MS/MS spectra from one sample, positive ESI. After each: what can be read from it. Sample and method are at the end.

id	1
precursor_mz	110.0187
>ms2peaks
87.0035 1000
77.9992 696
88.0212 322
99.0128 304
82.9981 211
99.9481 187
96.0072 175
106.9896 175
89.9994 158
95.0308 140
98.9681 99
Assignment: Likely magnesium adduct ion: MgC2H7O2Na+. This scan alone may not settle the call. tR 4.4 min.

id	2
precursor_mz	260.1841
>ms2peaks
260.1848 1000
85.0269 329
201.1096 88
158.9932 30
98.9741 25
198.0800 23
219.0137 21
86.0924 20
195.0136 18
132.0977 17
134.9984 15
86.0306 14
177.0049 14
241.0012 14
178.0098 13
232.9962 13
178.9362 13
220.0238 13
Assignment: Tentative composition C13H26NO4+. tR 4.2 min.
Peak assignments: 85.0269 C4H5O2+ | 260.1848 C13H26NO4+ precursor

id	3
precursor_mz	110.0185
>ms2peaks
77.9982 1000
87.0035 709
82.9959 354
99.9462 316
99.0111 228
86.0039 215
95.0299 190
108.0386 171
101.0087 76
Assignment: Likely magnesium adduct ion: MgC2H7O2Na+. This scan alone may not settle the call. tR 4.1 min.

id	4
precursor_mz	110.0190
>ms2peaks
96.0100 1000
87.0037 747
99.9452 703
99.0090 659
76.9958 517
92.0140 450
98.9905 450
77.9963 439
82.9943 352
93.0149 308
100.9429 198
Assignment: Likely magnesium adduct ion: MgC2H7O2Na+. This scan alone may not settle the call. tR 4.2 min.

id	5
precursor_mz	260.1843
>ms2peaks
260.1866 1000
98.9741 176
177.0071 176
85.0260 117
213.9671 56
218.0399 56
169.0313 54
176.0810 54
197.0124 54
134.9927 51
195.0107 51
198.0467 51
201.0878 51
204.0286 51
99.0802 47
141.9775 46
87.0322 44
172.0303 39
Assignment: No confident match or formula. tR 4.3 min.

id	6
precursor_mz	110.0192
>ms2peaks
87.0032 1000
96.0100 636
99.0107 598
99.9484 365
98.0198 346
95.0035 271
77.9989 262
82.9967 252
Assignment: Likely magnesium adduct ion: MgC2H7O2Na+. tR 4.5 min.

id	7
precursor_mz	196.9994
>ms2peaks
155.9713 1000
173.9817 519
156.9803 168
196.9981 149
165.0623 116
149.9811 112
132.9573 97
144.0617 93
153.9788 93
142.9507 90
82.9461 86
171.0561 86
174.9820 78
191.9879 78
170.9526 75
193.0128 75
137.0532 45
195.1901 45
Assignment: Likely inorganic or metal-containing ion. tR 4.6 min.

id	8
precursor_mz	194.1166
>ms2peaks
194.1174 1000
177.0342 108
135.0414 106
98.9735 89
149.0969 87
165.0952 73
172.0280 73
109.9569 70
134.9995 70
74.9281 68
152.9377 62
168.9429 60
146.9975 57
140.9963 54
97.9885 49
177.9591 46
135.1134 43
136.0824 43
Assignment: Tentative composition C11H16NO2+. This scan alone may not settle the call. tR 4.3 min.

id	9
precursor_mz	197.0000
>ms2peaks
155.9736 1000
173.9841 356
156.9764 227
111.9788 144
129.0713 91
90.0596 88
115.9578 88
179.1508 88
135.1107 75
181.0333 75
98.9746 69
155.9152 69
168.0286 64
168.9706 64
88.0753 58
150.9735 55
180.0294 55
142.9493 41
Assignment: Likely inorganic or metal-containing ion. tR 4.6 min.

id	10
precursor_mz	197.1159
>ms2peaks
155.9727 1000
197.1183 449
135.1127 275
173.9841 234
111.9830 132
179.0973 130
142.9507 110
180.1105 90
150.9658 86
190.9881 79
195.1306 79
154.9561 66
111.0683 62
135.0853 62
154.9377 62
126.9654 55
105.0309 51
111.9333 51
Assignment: The ion is C11H17O3+. This scan alone may not settle the call. Some main peaks are unassigned, so the spectrum may be mixed. tR 4.4 min.

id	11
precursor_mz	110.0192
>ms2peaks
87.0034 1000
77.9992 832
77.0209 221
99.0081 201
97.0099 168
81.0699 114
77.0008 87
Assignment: Likely magnesium adduct ion: MgC2H7O2Na+. This scan alone may not settle the call. tR 4.1 min.

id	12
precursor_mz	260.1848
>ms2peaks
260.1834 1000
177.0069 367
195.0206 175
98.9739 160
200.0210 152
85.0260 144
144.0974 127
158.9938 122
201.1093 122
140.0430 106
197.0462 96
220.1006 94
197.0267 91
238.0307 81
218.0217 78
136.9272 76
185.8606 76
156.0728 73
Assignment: The ion is C13H26NO4+. This scan alone may not settle the call. Some main peaks are unassigned, so the spectrum may be mixed. tR 4.2 min.

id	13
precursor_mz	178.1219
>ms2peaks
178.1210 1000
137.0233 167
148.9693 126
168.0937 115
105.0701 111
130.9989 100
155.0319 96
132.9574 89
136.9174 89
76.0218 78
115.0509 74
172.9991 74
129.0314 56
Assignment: Tentative composition C11H16NO+. This scan alone may not settle the call. tR 4.7 min.

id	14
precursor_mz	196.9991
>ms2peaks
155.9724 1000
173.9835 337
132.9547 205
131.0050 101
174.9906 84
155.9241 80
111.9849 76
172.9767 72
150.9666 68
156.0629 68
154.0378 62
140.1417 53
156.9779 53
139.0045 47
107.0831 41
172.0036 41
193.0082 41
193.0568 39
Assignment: Likely inorganic or metal-containing ion. This scan alone may not settle the call. tR 4.5 min.

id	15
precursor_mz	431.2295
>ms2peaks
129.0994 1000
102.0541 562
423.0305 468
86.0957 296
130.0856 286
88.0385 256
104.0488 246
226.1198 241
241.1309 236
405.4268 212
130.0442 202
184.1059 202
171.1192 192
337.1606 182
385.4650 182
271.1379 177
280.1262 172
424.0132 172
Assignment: No confident match or formula. tR 4.2 min.

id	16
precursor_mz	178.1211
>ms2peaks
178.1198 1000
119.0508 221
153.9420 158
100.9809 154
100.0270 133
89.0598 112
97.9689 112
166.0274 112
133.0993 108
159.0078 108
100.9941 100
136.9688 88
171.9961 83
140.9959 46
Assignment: Mass differences fit CH3NO to 133.0993. tR 4.7 min.

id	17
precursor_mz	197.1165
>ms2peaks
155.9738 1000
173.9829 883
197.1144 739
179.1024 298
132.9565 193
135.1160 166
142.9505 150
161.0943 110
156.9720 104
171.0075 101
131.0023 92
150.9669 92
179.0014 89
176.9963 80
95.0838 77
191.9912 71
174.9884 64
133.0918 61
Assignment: Mass differences fit 2 H2O to 161.0943. tR 4.4 min.

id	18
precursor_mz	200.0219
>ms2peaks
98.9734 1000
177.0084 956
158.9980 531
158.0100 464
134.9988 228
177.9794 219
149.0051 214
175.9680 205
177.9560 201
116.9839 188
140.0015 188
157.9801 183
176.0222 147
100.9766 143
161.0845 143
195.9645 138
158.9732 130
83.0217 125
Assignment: Likely calcium adduct ion: CaC6H10NO4+. tR 4.6 min.

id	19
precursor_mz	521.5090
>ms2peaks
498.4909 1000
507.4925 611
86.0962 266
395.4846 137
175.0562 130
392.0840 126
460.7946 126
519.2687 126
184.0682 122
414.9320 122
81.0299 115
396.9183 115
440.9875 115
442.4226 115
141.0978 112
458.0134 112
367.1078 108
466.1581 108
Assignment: No annotation. tR 4.4 min.

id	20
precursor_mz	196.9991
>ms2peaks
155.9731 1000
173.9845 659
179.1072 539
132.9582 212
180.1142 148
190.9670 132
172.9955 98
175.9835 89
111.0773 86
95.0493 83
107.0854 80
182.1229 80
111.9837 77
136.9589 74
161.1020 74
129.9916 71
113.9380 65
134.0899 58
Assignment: Likely inorganic or metal-containing ion. This scan alone may not settle the call. tR 4.4 min.

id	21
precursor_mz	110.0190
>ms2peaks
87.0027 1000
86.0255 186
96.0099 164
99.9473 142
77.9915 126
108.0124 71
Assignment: Likely magnesium adduct ion: MgC2H7O2Na+. This scan alone may not settle the call. tR 4.5 min.

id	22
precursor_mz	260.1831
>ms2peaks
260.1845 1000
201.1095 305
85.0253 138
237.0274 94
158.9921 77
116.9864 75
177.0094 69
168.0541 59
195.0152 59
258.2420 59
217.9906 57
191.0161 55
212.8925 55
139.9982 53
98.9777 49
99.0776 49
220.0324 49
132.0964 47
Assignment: Mass differences fit C3H9N to 201.1095. tR 4.2 min.

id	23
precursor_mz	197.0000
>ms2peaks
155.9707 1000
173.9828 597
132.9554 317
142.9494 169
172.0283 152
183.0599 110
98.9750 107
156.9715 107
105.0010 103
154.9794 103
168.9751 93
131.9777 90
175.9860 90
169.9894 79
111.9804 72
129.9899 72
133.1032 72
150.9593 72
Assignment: Likely inorganic or metal-containing ion. tR 4.6 min.

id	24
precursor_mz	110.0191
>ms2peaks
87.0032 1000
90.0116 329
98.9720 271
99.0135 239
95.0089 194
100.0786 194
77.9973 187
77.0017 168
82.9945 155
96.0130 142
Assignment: Likely magnesium adduct ion: MgC2H7O2Na+. This scan alone may not settle the call. tR 4.5 min.

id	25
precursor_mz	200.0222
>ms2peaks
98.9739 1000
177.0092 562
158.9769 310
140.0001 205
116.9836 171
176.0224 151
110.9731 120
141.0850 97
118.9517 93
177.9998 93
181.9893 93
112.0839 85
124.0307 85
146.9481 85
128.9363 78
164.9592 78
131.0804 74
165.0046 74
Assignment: Likely calcium adduct ion: CaC6H10NO4+. This scan alone may not settle the call. tR 4.5 min.

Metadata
Source: Mus musculus
Instrument: Bruker impact HD (Q-TOF)
Study design: Untargeted metabolomics of maternal and fetal samples from mice at embryonic day 15.5 in a maternal immune stimulation (MIA) pregnancy model.
Time: embryonic day 15.5
Dataset: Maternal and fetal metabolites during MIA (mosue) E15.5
